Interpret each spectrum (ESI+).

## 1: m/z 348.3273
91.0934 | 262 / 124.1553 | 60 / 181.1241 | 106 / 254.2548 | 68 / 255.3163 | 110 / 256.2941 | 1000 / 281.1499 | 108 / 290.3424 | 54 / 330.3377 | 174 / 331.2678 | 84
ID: Ion formula probably C23H42NO+. This scan alone may not settle the call. Some main peaks are unassigned, so the spectrum may be mixed. Observed at 3.7 min.

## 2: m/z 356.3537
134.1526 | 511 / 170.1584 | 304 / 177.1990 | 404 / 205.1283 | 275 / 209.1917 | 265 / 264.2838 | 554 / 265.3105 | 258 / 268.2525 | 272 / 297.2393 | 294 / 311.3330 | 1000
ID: Ion formula probably C22H46NO2+. Some main peaks are unassigned, so the spectrum may be mixed. Observed at 3.9 min.

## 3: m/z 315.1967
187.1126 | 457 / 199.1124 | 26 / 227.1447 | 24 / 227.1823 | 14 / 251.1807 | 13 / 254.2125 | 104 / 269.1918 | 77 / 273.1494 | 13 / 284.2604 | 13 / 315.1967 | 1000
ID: [M+H]+ of C20H26O3, probably CC(C)c1ccc2c(c1)C(=O)CC1C(C)(C(=O)O)CCCC21C. Likely class: Prenol lipids. Observed at 3.8 min.
Possible structures for C20H26O3 [M+H]+ (probability): CC(C)c1ccc2c(c1)C(=O)CC1C(C)(C(=O)O)CCCC21C (0.71); CC(C)c1ccc2c(c1)CC(=O)C1C(C)(C(=O)O)CCCC21C (0.06); CC(C)c1ccc2c(c1)C(=O)CC1C(C)(OC=O)CCCC21C (0.04); CC(C)c1ccc2c(c1)C(=O)CC1(C)C(C(=O)O)CCCC21C (0.03); other (0.16)
Assigned peaks: m/z 187.1126 C13H15O+ loss of C7H12O2; m/z 199.1124 C14H15O+ loss of C6H12O2; m/z 227.1447 C16H19O+ loss of C4H8O2; m/z 269.1918 C19H25O+ loss of CH2O2; m/z 315.1967 precursor

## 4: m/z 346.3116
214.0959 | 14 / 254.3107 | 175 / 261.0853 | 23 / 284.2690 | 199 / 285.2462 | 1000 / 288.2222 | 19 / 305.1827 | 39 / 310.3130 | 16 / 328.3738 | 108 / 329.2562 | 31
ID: Ion formula probably C23H40NO+. Observed at 3.8 min.
Assigned peaks: m/z 285.2462 C20H31N+•

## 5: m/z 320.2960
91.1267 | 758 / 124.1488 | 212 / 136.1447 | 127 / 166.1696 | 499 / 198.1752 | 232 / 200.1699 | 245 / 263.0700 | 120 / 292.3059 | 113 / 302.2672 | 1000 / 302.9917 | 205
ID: Ion formula probably C21H38NO+. This scan alone may not settle the call. Some main peaks are unassigned, so the spectrum may be mixed. Observed at 3.7 min.

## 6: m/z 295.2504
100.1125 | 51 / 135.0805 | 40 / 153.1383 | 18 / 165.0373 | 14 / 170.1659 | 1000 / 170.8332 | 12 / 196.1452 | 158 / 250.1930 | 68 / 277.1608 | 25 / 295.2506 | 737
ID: Fragments with one fitting formula: 170.1659 C9H20N3+, 100.1125 C6H14N+. Ranked ion formulas (unconfirmed): C16H31N4O+ (score 0.30, explains 54%). Observed at 3.9 min.

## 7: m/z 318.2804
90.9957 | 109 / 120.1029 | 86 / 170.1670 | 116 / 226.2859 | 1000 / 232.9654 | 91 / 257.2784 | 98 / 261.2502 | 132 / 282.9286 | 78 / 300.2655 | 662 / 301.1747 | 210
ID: Ion formula probably C21H36NO+. This scan alone may not settle the call. Some main peaks are unassigned, so the spectrum may be mixed. Observed at 3.7 min.

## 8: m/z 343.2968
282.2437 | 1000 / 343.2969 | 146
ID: Composition C19H39N2O3+; not identified further. This scan alone may not settle the call. Observed at 3.9 min.
Assigned peaks: m/z 282.2437 C17H32NO2+ loss of C2H7NO; m/z 343.2969 precursor

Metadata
Species: Homo sapiens
Acquired on: LTQ Orbitrap Velos
Preparation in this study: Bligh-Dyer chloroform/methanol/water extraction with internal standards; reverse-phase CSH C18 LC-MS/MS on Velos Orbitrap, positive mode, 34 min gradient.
Material: cells
Time: 48 h
Strain: HEK293T
Treatment: viral protein M plasmid
Title: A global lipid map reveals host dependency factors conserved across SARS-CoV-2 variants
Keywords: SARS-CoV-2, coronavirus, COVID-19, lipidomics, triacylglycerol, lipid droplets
